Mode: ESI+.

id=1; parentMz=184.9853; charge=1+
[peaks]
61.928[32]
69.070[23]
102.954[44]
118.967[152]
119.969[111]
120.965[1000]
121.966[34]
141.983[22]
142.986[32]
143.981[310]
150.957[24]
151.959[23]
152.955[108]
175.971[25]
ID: Likely inorganic or metal-containing ion. Confidence 0.80. Observed at 9.1 min.

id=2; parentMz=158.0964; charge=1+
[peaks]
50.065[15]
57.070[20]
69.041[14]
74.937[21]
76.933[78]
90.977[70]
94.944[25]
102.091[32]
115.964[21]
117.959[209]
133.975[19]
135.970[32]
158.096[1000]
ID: Likely inorganic or metal-containing ion. Confidence 0.80. Observed at 9.2 min.

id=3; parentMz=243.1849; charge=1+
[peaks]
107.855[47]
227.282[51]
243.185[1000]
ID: Ion formula probably C16H23N2+. Another ion of the same compound would help confirm this. Observed at 9.2 min.

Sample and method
Species: Rattus norvegicus
Instrument: Q Exactive
Preparation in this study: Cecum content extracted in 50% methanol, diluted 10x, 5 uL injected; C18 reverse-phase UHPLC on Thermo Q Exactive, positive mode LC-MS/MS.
Setting: site MI
Method: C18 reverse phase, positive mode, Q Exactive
Material: cecum
Extract: 50% MeOH
Data set: CMI - SEED - Cecum Metabolomics
